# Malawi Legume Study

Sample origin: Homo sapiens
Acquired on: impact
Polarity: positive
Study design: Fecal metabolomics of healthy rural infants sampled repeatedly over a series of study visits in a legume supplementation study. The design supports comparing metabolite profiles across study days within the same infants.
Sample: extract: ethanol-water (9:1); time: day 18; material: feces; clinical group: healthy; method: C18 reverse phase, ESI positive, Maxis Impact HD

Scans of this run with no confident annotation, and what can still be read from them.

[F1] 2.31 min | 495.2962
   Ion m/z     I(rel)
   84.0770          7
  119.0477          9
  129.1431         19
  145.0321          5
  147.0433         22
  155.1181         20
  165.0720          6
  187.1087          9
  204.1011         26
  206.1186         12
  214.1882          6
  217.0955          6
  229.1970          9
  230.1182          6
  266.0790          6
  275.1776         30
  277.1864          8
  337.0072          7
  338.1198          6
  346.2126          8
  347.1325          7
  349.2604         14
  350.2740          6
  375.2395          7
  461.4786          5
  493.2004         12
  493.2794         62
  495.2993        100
C28H39N4O4+; most likely C28H38N4O4 as [M+H]+. No structure assigned. Likely class: Macrolactams. A better scan would help confirm this. (p = 0.91).
Assigned peaks: 147.0433 C9H7O2+; 155.1181 C8H15N2O+; 187.1087 C8H15N2O3+; 204.1011 C12H14NO2+; 206.1186 C12H16NO2+; 229.1970 C17H25+; 230.1182 C14H16NO2+; 277.1864 C11H25N4O4+; 346.2126 C19H28N3O3+; 349.2604 C19H33N4O2+; 375.2395 C20H31N4O3+; 495.2993 C28H39N4O4+ precursor
Possible structures for C28H38N4O4 [M+H]+ (probability): O=C1CC(c2ccc(O)cc2)NCCCNCCCCN(C(=O)C=Cc2ccc(O)cc2)CCCN1: 0.08; O=C1CC2NCCCNCCCCN(CCCN1)C(=O)CCc1ccc(O)c(c1)Oc1ccc2cc1 (in silico): 0.08; something else: 0.84

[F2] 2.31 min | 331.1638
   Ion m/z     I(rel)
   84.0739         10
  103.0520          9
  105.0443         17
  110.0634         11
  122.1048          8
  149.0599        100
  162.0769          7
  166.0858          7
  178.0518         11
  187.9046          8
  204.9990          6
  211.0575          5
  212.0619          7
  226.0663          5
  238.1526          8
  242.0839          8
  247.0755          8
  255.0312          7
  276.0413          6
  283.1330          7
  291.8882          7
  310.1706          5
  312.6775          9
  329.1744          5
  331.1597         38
C18H23N2O4+; most likely C18H22N2O4 as [M+H]+. No structure assigned. A better scan would help confirm this. (p = 0.75).
Assigned peaks: 105.0443 C6H5N2+; 149.0599 C9H9O2+; 162.0769 C6H12NO4+; 166.0858 C9H12NO2+

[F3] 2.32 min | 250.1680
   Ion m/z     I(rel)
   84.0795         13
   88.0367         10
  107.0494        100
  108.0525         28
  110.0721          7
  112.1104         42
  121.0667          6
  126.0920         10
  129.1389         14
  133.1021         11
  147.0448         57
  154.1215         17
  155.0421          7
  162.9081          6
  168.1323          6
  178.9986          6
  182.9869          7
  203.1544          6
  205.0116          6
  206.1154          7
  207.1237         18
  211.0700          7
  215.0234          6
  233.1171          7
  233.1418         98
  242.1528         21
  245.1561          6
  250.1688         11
Neutral losses: NH3 to 233.1418. Small ions: 129.1389 C7H17N2+.

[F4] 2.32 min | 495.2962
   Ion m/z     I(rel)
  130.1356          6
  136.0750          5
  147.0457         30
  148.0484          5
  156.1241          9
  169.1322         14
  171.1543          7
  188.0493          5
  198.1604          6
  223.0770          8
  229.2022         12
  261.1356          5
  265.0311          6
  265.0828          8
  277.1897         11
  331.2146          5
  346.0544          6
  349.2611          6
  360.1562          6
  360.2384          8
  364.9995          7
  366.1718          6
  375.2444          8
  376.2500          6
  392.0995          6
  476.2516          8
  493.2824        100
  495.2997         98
Best ion formula, uncertain: C28H39N4O4+. A better scan would help confirm this.

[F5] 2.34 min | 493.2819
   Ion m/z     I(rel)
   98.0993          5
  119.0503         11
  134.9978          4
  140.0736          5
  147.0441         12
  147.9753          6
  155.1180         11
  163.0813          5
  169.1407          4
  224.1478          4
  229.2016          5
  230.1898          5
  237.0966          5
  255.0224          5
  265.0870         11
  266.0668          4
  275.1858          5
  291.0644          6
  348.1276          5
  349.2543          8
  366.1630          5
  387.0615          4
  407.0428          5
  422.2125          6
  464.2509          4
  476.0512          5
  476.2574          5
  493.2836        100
C28H37N4O4+; most likely C28H36N4O4 as [M+H]+. No structure assigned. A better scan would help confirm this. (p = 0.77).
Assigned peaks: 119.0503 C8H7O+; 147.0441 C9H7O2+; 155.1180 C8H15N2O+; 229.2016 C11H25N4O+; 230.1898 C16H24N+; 237.0966 C10H13N4O3+; 265.0870 C17H13O3+; 275.1858 C15H23N4O+; 291.0644 C18H11O4+; 349.2543 C25H33O+; 464.2509 C27H34N3O4+ (CH3N lost); 476.2574 C28H34N3O4+ (NH3 lost); 493.2836 C28H37N4O4+ precursor
Possible structures for C28H36N4O4 [M+H]+ (probability): O=C1C2c3cc(ccc3OC2c2ccc(O)cc2)C2CC(O)=NCCCN1CCCCNCCCN2: 0.30; O=C1CC2NCCCNCCCCN(CCCN1)C(=O)C1c3c(cccc32)OC1c1ccc(O)cc1: 0.09; O=C1CC2NCCCNCCCCN(CCCN1)C(=O)C=Cc1ccc(O)c(c1)Oc1ccc2cc1: 0.04; something else: 0.57

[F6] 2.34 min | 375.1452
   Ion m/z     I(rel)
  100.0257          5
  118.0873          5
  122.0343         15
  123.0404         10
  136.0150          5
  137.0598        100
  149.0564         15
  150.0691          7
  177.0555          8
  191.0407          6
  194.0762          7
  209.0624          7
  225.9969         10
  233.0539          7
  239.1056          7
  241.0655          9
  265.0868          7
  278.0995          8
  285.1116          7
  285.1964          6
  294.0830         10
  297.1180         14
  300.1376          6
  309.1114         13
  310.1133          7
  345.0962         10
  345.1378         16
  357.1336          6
C20H23O7+; most likely C20H22O7 as [M+H]+. No structure assigned. A better scan would help confirm this. (p = 0.84).
Assigned peaks: 137.0598 C8H9O2+; 177.0555 C10H9O3+; 239.1056 C16H15O2+; 265.0868 C17H13O3+; 285.1116 C17H17O4+ (C3H6O3 lost); 309.1114 C19H17O4+ (CH6O3 lost); 345.0962 C18H17O7+ (C2H6 lost); 357.1336 C20H21O6+ (H2O lost)
Possible structures for C20H22O7 [M+H]+ (probability): Nortrachelogenin, COc1cc(CC2COC(=O)C2(O)Cc2ccc(O)c(OC)c2)ccc1O: 0.08; Hydroxymatairesinol, COc1cc(CC2C(=O)OCC2C(O)c2ccc(O)c(OC)c2)ccc1O: 0.03; something else: 0.89

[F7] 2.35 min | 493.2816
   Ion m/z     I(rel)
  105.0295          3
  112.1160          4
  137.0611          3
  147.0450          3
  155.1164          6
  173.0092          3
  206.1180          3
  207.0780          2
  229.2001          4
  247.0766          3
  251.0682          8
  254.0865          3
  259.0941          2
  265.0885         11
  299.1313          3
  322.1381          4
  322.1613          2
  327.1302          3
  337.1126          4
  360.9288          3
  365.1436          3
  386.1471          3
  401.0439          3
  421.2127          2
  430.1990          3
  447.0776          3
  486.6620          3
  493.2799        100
Best ion formula, uncertain: C28H37N4O4+. A better scan would help confirm this.

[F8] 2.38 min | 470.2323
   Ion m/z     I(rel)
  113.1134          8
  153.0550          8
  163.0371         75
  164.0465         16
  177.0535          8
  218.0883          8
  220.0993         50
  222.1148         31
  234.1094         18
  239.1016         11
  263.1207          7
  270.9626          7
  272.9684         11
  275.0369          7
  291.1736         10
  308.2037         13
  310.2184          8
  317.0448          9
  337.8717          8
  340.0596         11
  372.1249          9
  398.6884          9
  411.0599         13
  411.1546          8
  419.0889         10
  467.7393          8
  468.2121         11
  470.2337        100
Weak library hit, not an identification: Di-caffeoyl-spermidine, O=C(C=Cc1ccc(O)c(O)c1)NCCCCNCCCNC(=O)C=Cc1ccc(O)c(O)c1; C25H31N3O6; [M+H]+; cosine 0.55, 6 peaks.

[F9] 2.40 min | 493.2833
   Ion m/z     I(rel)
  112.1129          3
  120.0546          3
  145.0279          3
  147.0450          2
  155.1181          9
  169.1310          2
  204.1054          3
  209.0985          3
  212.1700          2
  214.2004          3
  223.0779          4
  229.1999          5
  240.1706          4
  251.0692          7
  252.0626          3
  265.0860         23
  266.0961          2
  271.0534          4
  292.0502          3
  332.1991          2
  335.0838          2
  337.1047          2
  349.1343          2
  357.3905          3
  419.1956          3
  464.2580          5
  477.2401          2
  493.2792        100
C28H37N4O4+; most likely C28H36N4O4 as [M+H]+. No structure assigned. A better scan would help confirm this. (p = 0.76).
Assigned peaks: 112.1129 C7H14N+; 120.0546 C6H6N3+; 145.0279 C9H5O2+; 147.0450 C9H7O2+; 155.1181 C8H15N2O+; 240.1706 C12H22N3O2+; 251.0692 C16H11O3+; 265.0860 C17H13O3+; 266.0961 C20H12N+; 419.1956 C25H27N2O4+ (C3H10N2 lost); 464.2580 C27H34N3O4+ (CH3N lost); 493.2792 C28H37N4O4+ precursor
Possible structures for C28H36N4O4 [M+H]+ (probability): O=C1C2c3cc(ccc3OC2c2ccc(O)cc2)C2CC(O)=NCCCN1CCCCNCCCN2: 0.30; O=C1CC2NCCCNCCCCN(CCCN1)C(=O)C1c3c(cccc32)OC1c1ccc(O)cc1: 0.09; O=C1CC2NCCCNCCCCN(CCCN1)C(=O)C=Cc1ccc(O)c(c1)Oc1ccc2cc1: 0.04; something else: 0.57

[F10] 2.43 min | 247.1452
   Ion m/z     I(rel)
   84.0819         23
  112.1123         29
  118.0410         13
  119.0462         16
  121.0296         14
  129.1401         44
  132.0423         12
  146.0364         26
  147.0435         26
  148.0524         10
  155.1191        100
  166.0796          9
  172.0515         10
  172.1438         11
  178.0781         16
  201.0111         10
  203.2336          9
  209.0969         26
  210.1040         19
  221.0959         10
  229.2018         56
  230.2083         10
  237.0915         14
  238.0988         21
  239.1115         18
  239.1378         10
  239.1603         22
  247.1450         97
Best ion formula, uncertain: C14H19N2O2+. A better scan would help confirm this.

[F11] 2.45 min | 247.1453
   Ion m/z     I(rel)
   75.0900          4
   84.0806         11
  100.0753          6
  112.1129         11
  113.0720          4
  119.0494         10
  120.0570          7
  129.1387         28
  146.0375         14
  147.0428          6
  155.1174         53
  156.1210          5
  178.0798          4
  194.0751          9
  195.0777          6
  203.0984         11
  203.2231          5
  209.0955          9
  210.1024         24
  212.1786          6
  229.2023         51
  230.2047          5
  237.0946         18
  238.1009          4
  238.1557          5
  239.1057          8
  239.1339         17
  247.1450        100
Best ion formula, uncertain: C14H19N2O2+. A better scan would help confirm this.

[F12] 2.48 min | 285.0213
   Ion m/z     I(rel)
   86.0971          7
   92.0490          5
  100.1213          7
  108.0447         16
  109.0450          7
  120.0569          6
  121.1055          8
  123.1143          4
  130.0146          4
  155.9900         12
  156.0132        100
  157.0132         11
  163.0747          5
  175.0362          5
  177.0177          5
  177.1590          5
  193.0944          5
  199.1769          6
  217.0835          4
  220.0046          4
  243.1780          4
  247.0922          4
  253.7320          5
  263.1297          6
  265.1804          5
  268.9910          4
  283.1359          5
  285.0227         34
Composition C10H10ClN4O2S+; not identified further.

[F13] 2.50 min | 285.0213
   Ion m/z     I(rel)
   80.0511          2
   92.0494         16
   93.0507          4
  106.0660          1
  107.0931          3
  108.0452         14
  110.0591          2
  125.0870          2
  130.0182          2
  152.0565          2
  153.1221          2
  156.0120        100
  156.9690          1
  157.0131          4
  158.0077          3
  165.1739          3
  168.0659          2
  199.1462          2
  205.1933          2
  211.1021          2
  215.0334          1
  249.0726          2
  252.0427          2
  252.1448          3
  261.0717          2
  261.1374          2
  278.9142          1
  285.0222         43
[M+H]+ of C10H9ClN4O2S, probably Sulfachloropyridazine, Nc1ccc(S(=O)(=O)Nc2ccc(Cl)nn2)cc1. (p = 0.88).
Assigned peaks: 92.0494 C6H6N+; 108.0452 C6H6NO+; 156.0120 C6H6NO2S+; 285.0222 C10H10ClN4O2S+ precursor
Possible structures for C10H9ClN4O2S [M+H]+ (probability): Sulfachloropyridazine, Nc1ccc(S(=O)(=O)Nc2ccc(Cl)nn2)cc1: 0.88; Sulfaclozine, Nc1ccc(S(=O)(=O)Nc2cncc(Cl)n2)cc1: 0.04; something else: 0.08

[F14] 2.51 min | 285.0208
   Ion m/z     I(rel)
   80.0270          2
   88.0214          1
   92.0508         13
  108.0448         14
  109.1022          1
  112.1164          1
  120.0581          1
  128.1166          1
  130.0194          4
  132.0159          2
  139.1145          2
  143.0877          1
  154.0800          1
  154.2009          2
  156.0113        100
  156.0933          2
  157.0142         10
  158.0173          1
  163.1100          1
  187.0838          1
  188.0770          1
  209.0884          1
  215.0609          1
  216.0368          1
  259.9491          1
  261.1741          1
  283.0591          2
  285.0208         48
Tentatively Sulfachloropyridazine, Nc1ccc(S(=O)(=O)Nc2ccc(Cl)nn2)cc1 (C10H9ClN4O2S, [M+H]+). A better scan would help confirm this. (p = 0.54).
Assigned peaks: 108.0448 C6H6NO+; 156.0113 C6H6NO2S+; 285.0208 C10H10ClN4O2S+ precursor
Possible structures for C10H9ClN4O2S [M+H]+ (probability): Sulfachloropyridazine, Nc1ccc(S(=O)(=O)Nc2ccc(Cl)nn2)cc1: 0.54; Sulfaclozine, Nc1ccc(S(=O)(=O)Nc2cncc(Cl)n2)cc1: 0.33; sulfachlorpyrazine, Nc1ccc(S(=O)(=O)Nc2cnc(Cl)cn2)cc1: 0.03; something else: 0.10

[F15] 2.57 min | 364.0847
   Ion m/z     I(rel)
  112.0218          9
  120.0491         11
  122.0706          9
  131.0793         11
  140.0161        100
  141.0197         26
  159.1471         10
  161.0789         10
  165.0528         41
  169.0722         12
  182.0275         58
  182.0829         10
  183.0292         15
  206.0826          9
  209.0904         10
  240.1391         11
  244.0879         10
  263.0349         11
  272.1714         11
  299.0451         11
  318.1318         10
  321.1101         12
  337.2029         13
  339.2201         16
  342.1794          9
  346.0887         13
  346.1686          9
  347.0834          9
Best ion formula, uncertain: C17H18NO6S+. A better scan would help confirm this. (p = 0.72).
Assigned peaks: 112.0218 C5H6NS+; 120.0491 C4H10NOS+; 140.0161 C6H6NOS+; 182.0275 C8H8NO2S+; 206.0826 C11H12NO3+; 240.1391 C16H18NO+
Possible structures for C17H17NO6S [M+H]+ (probability): (2-ethoxy-4-formylphenyl) 4-acetamidobenzenesulfonate, CCOc1cc(C=O)ccc1OS(=O)(=O)c1ccc(NC(C)=O)cc1: 0.27; 4-(4-acetamidophenyl)sulfonyloxy-3,5-dimethylbenzoic acid, CC(=O)Nc1ccc(S(=O)(=O)Oc2c(C)cc(C(=O)O)cc2C)cc1: 0.03; something else: 0.70

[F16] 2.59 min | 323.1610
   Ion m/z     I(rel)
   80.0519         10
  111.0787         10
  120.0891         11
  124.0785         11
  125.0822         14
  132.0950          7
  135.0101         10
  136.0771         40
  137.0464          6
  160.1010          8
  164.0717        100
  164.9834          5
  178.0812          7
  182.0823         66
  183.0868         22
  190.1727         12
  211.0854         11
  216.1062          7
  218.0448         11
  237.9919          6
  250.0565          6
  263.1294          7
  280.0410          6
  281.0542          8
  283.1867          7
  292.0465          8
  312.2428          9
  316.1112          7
Best ion formula, uncertain: C16H23N2O5+. (p = 0.56).
Assigned peaks: 164.0717 C9H10NO2+; 182.0823 C9H12NO3+; 211.0854 C13H11N2O+; 263.1294 C15H19O4+ (CH4N2O lost)

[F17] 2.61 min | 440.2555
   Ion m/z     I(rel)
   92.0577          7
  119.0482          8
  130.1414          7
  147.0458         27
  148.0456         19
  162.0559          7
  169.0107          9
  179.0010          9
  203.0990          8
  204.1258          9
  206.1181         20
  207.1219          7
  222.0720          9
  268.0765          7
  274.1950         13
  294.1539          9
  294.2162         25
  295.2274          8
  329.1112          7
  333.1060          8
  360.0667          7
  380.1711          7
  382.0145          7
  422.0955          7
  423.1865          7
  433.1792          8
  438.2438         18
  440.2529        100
Best ion formula, uncertain: C25H34N3O4+. A better scan would help confirm this.

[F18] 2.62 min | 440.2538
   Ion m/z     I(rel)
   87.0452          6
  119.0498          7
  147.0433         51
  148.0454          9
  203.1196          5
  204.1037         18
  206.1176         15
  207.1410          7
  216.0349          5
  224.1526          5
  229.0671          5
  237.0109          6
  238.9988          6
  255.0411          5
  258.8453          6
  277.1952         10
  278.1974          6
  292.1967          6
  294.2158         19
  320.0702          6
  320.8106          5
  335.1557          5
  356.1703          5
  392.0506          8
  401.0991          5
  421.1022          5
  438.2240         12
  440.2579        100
C25H34N3O4+; most likely C25H33N3O4 as [M+H]+. No structure assigned. (p = 0.81).
Assigned peaks: 87.0452 C4H7O2+; 119.0498 C8H7O+; 147.0433 C9H7O2+; 203.1196 C12H15N2O+; 204.1037 C12H14NO2+; 206.1176 C12H16NO2+; 255.0411 C13H7N2O4+; 277.1952 C21H25+; 294.2158 C16H28N3O2+; 440.2579 C25H34N3O4+ precursor
Possible structures for C25H33N3O4 [M+H]+ (probability): O=C(C=Cc1ccc(O)cc1)NCCCCNCCCNC(=O)CCc1ccc(O)cc1 (in silico): 0.11; O=C(C=Cc1ccc(O)cc1)NCCCNCCCCNC(=O)CCc1ccc(O)cc1 (in silico): 0.09; something else: 0.80

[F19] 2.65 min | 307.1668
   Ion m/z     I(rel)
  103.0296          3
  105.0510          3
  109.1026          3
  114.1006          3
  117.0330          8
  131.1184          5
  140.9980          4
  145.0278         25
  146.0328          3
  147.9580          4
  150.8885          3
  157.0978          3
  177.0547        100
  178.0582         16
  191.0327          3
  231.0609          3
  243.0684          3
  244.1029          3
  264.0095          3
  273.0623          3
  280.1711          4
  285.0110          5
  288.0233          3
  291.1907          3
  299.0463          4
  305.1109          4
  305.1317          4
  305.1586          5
[M+H]+ of C16H22N2O4; a weak lead is COc1cc(C=CC(=O)NCCCCNC(C)=O)ccc1O or something close to it. Likely class: Cinnamic acids and derivatives. (p = 0.58).
Assigned peaks: 117.0330 C8H5O+; 131.1184 C6H15N2O+; 145.0278 C9H5O2+; 177.0547 C10H9O3+
Possible structures for C16H22N2O4 [M+H]+ (probability): COc1cc(C=CC(=O)NCCCCNC(C)=O)ccc1O: 0.10; something else: 0.90
